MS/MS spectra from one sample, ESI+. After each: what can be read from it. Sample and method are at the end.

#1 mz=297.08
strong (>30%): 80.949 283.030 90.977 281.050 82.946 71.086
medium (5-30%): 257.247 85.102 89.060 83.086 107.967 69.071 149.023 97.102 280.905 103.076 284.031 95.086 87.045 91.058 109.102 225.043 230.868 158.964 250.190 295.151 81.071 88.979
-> Fragments with one fitting formula: 109.102 C8H13+, 103.076 C5H11O2+, 97.102 C7H13+, 95.086 C7H11+, 89.060 C4H9O2+, 87.045 C4H7O2+, 85.102 C6H13+, 83.086 C6H11+, 81.071 C6H9+, 71.086 C5H11+, 69.071 C5H9+. Commonly read as 89.060 (polyethylene glycol unit), though other structures fit. Eluted at 2.4 min.

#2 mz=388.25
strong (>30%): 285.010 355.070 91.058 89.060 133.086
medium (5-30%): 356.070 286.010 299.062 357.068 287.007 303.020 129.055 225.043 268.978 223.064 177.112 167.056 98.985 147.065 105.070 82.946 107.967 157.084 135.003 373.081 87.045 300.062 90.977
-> Likely magnesium adduct ion: MgC14H37N4O5Na+. Estimated probability 0.85. Eluted at 2.5 min.

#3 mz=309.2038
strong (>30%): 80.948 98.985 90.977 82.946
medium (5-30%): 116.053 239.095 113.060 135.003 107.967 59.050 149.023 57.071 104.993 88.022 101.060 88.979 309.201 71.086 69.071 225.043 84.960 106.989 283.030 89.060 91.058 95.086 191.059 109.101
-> Fragments with one fitting formula: 113.060 C6H9O2+, 109.101 C8H13+, 101.060 C5H9O2+, 95.086 C7H11+, 89.060 C4H9O2+, 71.086 C5H11+, 69.071 C5H9+, 59.050 C3H7O+, 57.071 C4H9+. Eluted at 2.5 min.

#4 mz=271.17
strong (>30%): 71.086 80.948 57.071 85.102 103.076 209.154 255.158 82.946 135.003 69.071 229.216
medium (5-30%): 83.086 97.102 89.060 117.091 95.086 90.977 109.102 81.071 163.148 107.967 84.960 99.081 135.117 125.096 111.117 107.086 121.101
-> Fragments with one fitting formula: 135.117 C10H15+, 125.096 C8H13O+, 121.101 C9H13+, 111.117 C8H15+, 109.102 C8H13+, 107.086 C8H11+, 99.081 C6H11O+, 97.102 C7H13+, 95.086 C7H11+, 89.060 C4H9O2+, 85.102 C6H13+, 83.086 C6H11+, 81.071 C6H9+, 71.086 C5H11+, 69.071 C5H9+. Commonly read as 89.060 (polyethylene glycol unit), though other structures fit. Eluted at 2.5 min.

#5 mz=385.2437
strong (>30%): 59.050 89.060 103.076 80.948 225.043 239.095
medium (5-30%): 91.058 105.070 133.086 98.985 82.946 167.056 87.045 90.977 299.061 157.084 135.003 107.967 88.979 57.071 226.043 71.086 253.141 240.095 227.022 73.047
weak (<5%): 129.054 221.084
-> Fragments with one fitting formula: 105.070 C8H9+, 103.076 C5H11O2+, 89.060 C4H9O2+, 87.045 C4H7O2+, 71.086 C5H11+, 59.050 C3H7O+. Commonly read as 89.060 (polyethylene glycol unit), though other structures fit. Eluted at 2.5 min.

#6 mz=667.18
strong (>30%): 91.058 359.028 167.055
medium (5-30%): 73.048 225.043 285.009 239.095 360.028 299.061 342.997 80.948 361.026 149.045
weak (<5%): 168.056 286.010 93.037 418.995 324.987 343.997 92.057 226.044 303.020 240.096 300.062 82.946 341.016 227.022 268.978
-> Reads as siloxane background ion. Estimated probability 0.95. Eluted at 2.5 min.

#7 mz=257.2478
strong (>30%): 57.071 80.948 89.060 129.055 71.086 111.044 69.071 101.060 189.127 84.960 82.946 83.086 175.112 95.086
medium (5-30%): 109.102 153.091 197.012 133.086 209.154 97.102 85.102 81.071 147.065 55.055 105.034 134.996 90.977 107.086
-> Fragments with one fitting formula: 101.060 C5H9O2+, 97.102 C7H13+, 89.060 C4H9O2+, 85.102 C6H13+, 83.086 C6H11+, 71.086 C5H11+, 69.071 C5H9+. Commonly read as 89.060 (polyethylene glycol unit), though other structures fit. Eluted at 2.5 min.

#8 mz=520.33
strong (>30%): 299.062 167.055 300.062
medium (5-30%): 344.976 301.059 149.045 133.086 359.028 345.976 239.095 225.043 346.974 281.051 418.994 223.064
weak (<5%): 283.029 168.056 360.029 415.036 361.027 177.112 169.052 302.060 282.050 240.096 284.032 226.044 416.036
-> Reads as siloxane background ion. Estimated probability 0.95. Eluted at 2.5 min.

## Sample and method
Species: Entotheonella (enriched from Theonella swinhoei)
Mass spectrometer: Q Exactive
Title: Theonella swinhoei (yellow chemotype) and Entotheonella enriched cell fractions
